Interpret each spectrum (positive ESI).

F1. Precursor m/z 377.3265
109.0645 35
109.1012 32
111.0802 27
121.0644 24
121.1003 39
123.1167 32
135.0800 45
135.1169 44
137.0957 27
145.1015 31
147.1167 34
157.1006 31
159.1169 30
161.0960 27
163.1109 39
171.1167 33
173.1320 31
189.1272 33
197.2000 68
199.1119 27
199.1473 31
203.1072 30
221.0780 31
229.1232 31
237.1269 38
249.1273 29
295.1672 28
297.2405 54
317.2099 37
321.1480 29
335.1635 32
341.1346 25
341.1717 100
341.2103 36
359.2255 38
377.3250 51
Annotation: Fragments with one fitting formula: 173.1320 C13H17+, 171.1167 C13H15+, 163.1109 C11H15O+, 157.1006 C12H13+, 147.1167 C11H15+, 137.0957 C9H13O+, 135.1169 C10H15+, 135.0800 C9H11O+, 123.1167 C9H15+, 121.0644 C8H9O+, 111.0802 C7H11O+, 109.1012 C8H13+, 109.0645 C7H9O+. No formula scored well. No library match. tR 9.0 min.

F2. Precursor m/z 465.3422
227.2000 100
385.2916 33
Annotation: [M+H]+ of C24H48O8; a weak lead is CCCCCCCCCCCC(=O)OCCOCCOCCOCCOCCOCCO or something close to it. A better scan would help confirm this. (p = 0.60). tR 9.8 min.
Assigned peaks: 227.2000 C14H27O2+
Possible structures for C24H48O8 [M+H]+ (probability): CCCCCCCCCCCC(=O)OCCOCCOCCOCCOCCOCCO: 60%; other: 40%

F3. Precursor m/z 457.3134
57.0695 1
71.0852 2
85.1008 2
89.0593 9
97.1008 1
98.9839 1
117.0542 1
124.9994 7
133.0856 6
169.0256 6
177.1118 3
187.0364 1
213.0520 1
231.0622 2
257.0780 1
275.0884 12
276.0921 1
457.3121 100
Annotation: Fragments with one fitting formula: 133.0856 C6H13O3+, 117.0542 C5H9O3+, 89.0593 C4H9O2+, 85.1008 C6H13+, 71.0852 C5H11+, 57.0695 C4H9+. Possible markers: 133.0856 (polyethylene glycol unit), 89.0593 (polyethylene glycol unit). No formula scored well. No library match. tR 10.0 min.

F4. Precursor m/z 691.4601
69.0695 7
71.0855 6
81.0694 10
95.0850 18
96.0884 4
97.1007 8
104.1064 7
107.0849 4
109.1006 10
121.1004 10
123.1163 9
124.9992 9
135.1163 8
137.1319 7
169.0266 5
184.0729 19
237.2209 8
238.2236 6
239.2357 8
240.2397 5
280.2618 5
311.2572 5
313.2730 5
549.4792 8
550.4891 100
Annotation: Fragments with one fitting formula: 137.1319 C10H17+, 135.1163 C10H15+, 123.1163 C9H15+, 121.1004 C9H13+, 109.1006 C8H13+, 104.1064 C5H14NO+, 97.1007 C7H13+, 95.0850 C7H11+, 81.0694 C6H9+, 71.0855 C5H11+, 69.0695 C5H9+. No formula scored well. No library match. tR 10.3 min.

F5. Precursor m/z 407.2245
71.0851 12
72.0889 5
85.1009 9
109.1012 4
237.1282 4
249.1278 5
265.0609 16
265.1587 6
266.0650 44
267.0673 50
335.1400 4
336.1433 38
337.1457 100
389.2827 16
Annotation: Fragments with one fitting formula: 85.1009 C6H13+, 71.0851 C5H11+. No formula scored well. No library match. tR 10.6 min.

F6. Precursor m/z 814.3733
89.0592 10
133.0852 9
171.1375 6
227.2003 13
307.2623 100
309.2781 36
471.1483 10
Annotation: Fragments with one fitting formula: 171.1375 C10H19O2+, 133.0852 C6H13O3+, 89.0592 C4H9O2+. No formula scored well. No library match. tR 10.9 min.

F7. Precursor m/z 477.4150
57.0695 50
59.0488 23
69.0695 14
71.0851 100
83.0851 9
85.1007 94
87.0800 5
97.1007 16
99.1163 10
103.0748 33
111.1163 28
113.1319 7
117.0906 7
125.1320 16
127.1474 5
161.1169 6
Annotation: Tentative composition C27H57O6+. (p = 0.53). tR 11.1 min.
Assigned peaks: 57.0695 C4H9+; 59.0488 C3H7O+; 69.0695 C5H9+; 71.0851 C5H11+; 83.0851 C6H11+; 85.1007 C6H13+; 87.0800 C5H11O+; 97.1007 C7H13+; 99.1163 C7H15+; 103.0748 C5H11O2+; 111.1163 C8H15+; 113.1319 C8H17+; 117.0906 C6H13O2+; 125.1320 C9H17+; 127.1474 C9H19+; 161.1169 C8H17O3+
Possible structures for C27H56O6 [M+H]+ (probability): CCCCCCCCCCCCCCOCC(C)OCC(C)OCC(C)OCCOCCO: 6%; CCCCCCCCCCCCOCC(C)OCC(C)OCC(C)OCC(C)OCC(C)O (in silico): 5%; CCCCCCCCCCCCCOCC(C)OCC(C)OCC(C)OCC(C)OCCO (in silico): 4%; other: 85%

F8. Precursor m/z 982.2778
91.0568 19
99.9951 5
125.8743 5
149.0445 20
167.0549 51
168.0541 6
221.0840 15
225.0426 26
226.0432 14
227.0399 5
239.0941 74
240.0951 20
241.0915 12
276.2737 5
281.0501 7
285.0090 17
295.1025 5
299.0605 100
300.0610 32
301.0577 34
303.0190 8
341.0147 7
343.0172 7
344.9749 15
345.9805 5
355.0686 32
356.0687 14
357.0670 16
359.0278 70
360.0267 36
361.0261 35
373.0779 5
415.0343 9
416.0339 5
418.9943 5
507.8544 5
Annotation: Likely siloxane background ion. (p = 0.95). tR 12.5 min.

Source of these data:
Source given for the study: environmental samples
Mass spectrometer: LTQ Orbitrap Elite
Study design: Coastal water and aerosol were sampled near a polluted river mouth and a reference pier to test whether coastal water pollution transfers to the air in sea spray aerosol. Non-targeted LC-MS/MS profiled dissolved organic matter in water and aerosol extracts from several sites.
Extract: PPL solid-phase extraction
Site: Border Field
Setting: surf zone
Method: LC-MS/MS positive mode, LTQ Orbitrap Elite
Material: seawater or river water
Latitude and longitude as deposited: 32.54 N, 117.13 W
Title: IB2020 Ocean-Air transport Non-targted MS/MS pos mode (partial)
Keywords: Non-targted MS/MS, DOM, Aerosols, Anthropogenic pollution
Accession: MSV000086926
